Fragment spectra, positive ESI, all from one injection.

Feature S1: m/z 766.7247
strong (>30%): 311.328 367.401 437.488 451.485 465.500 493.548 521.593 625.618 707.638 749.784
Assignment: Ion formula probably C48H96NO5+. Much of the strong signal is not assigned to this ion. Elutes at 4085 s.

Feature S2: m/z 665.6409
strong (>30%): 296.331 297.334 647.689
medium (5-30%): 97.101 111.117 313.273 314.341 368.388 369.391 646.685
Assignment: Ion formula probably C43H85O4+. This scan alone may not settle the call. Much of the strong signal is not assigned to this ion. Elutes at 4090 s.

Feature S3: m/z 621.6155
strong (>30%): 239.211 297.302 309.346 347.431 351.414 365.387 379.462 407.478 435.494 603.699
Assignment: No confident formula. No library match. Elutes at 4096 s.

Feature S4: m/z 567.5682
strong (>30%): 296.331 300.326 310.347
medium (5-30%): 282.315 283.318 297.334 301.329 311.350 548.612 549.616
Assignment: Ion formula probably C37H75O3+. This ion alone may not settle the call. Much of the strong signal is not assigned to this ion. Elutes at 4098 s.

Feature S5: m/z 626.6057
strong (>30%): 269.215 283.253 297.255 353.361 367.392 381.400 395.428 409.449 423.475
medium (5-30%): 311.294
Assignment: Ion formula probably C39H80NO4+. Elutes at 4110 s.

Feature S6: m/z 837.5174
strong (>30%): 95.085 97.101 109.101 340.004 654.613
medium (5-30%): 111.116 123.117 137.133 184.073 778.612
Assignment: Low-mass fragments fit 137.133 C10H17+, 123.117 C9H15+, 111.116 C8H15+, 109.101 C8H13+, 97.101 C7H13+, 95.085 C7H11+. No confident formula. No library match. Elutes at 4116 s.

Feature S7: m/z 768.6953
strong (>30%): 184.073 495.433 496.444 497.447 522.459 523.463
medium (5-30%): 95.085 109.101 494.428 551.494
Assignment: Low-mass fragments fit 109.101 C8H13+, 95.085 C7H11+. No confident formula. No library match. Elutes at 4125 s.

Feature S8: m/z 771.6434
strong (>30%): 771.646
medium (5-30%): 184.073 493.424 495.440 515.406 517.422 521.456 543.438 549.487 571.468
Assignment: No confident formula. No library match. Elutes at 4126 s.

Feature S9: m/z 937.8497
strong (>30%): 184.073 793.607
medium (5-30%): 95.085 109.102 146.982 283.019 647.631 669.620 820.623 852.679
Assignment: Low-mass fragments fit 109.102 C8H13+, 95.085 C7H11+. No confident formula. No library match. Elutes at 4129 s.

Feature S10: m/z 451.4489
strong (>30%): 397.442 [C27H57O+ (C3H2O lost)] 433.416
medium (5-30%): 359.411 361.312 379.378 391.246 415.368 434.358
weak (<5%): 393.320 398.489
Assignment: Ion formula probably C30H59O2+. Elutes at 4134 s.
Structure candidates for C30H58O2 [M+H]+, most likely first: Cetyl myristoleate, CCCCC=CCCCCCCCC(=O)OCCCCCCCCCCCCCCCC, p=0.07; decyl icos-5-enoate, CCCCCCCCCCCCCCC=CCCCC(=O)OCCCCCCCCCC, p=0.05; Lauryl oleate, CCCCCCCCC=CCCCCCCCC(=O)OCCCCCCCCCCCC, p=0.04; other, p=0.84

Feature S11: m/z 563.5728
strong (>30%): 509.528 [C34H69O2+ (C4H6 lost)] 563.576 [C38H75O2+ precursor]
medium (5-30%): 95.085 [C7H11+] 97.101 [C7H13+] 109.101 [C8H13+] 111.117 [C8H15+] 123.117 [C9H15+]
weak (<5%): 135.117 [C10H15+] 137.132 [C10H17+] 139.112 [C9H15O+]
Assignment: Ion formula probably C38H75O2+. This scan alone may not settle the call. Elutes at 4137 s.

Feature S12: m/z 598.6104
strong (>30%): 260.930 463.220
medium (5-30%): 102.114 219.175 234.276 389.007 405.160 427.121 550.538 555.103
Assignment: Ion formula probably C38H80NO3+. This scan alone may not settle the call. Elutes at 4139 s.

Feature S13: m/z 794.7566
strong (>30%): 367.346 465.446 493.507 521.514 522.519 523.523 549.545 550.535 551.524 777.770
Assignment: Ion formula probably C50H100NO5+. Elutes at 4143 s.

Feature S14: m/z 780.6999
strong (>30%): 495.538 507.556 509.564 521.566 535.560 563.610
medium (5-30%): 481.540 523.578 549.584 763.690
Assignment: The ion is C48H94NO6+. This scan alone may not settle the call. Elutes at 4151 s.

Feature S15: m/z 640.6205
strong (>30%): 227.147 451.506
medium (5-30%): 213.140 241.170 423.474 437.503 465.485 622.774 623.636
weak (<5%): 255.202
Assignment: Ion formula probably C40H82NO4+. This scan alone may not settle the call. Elutes at 4159 s.

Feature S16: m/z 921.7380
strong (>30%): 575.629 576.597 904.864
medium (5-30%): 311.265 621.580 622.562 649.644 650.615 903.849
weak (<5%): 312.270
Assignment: Ion formula probably C54H102N2O7P+. This ion alone may not settle the call. Elutes at 4164 s.

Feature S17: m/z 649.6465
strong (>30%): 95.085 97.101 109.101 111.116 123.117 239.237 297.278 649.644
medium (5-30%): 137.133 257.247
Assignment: Ranked ion formulas (unconfirmed): C43H85O3+ 0.88. If right, neutral C43H84O3, [M+H]+. Assuming C43H85O3+: assigned ions: 297.278 C19H37O2+, 257.247 C16H33O2+, 239.237 C16H31O+, 137.133 C10H17+, 123.117 C9H15+, 111.116 C8H15+, 109.101 C8H13+, 97.101 C7H13+, 95.085 C7H11+. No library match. Elutes at 4165 s.

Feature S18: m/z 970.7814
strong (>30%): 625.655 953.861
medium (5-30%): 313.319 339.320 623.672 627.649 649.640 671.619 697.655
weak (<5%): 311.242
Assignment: Ion formula probably C63H104NO6+. This scan alone may not settle the call. Elutes at 4167 s.

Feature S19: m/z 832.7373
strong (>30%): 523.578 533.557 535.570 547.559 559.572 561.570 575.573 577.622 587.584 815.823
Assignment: Ion formula probably C52H98NO6+. This scan alone may not settle the call. Elutes at 4171 s.

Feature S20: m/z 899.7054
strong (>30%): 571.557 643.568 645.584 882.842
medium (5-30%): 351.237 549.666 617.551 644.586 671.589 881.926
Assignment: The ion is C57H96NaO6+. This scan alone may not settle the call. Elutes at 4172 s.

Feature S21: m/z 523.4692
strong (>30%): 95.085 [C7H11+] 109.101 [C8H13+] 123.117 [C9H15+]
medium (5-30%): 97.101 [C7H13+] 111.117 [C8H15+] 137.132 [C10H17+] 211.205 [C14H27O+] 239.237 [C16H31O+] 254.284 523.469 [C33H63O4+ precursor]
Assignment: Ion formula probably C33H63O4+. Elutes at 4176 s.

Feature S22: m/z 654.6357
strong (>30%): 241.216 [C15H29O2+] 255.231 [C16H31O2+] 269.247 [C17H33O2+] 423.419 [C28H55O2+] 451.450 [C30H59O2+]
medium (5-30%): 187.169 [C11H23O2+] 215.201 [C13H27O2+] 369.370 397.404 [C26H53O2+] 437.433 [C29H57O2+]
Assignment: Ion formula probably C41H84NO4+. Elutes at 4184 s.

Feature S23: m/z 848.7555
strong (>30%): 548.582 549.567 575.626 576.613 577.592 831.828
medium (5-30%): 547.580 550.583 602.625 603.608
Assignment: The ion is C53H100NO6+. The selected precursor is its M+2 isotope peak. Elutes at 4188 s.

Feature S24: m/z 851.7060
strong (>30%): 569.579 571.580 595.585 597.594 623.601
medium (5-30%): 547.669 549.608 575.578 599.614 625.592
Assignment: Ion formula probably C53H96NaO6+. This scan alone may not settle the call. Elutes at 4195 s.

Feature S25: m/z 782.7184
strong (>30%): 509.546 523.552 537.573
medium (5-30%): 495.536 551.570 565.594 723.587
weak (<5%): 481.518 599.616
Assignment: Ion formula probably C48H96NO6+. Elutes at 4196 s.

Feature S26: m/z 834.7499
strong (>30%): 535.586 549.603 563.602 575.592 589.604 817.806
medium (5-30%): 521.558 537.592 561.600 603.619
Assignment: Ion formula probably C52H100NO6+. This scan alone may not settle the call. Elutes at 4203 s.

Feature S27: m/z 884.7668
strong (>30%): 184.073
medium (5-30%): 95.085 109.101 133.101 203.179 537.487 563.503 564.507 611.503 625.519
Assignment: Low-mass fragments fit 133.101 C10H13+, 109.101 C8H13+, 95.085 C7H11+. No confident formula. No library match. Elutes at 4204 s.

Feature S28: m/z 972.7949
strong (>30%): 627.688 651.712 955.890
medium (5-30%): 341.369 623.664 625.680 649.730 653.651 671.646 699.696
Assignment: Ion formula probably C63H106NO6+. Elutes at 4207 s.

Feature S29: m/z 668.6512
strong (>30%): 255.232 [C16H31O2+] 283.263 [C18H35O2+] 423.419 [C28H55O2+] 451.449 [C30H59O2+]
medium (5-30%): 229.216 [C14H29O2+] 244.169 269.247 [C17H33O2+] 311.294 [C20H39O2+] 369.371 [C24H49O2+] 552.861
Assignment: Tentatively 1-O-pentadecan-7-yl 12-O-pentadecan-8-yl dodecanedioate, CCCCCCCCC(CCCCCC)OC(=O)CCCCCCCCCCC(=O)OC(CCCCCCC)CCCCCCC or a related isomer (C42H82O4, [M+NH4]+). Elutes at 4211 s.

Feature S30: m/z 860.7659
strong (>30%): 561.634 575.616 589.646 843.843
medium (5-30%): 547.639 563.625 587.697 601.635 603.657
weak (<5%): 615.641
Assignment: The ion is C54H102NO6+. This scan alone may not settle the call. Elutes at 4212 s.

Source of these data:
Source: Homo sapiens
Acquired on: LTQ Orbitrap Velos
Treatment: MERS-CoV delta35 mutant infection
Material: Calu-3 2B4 cells
Time: 7 hours
Method: lipidomics, positive mode
Title: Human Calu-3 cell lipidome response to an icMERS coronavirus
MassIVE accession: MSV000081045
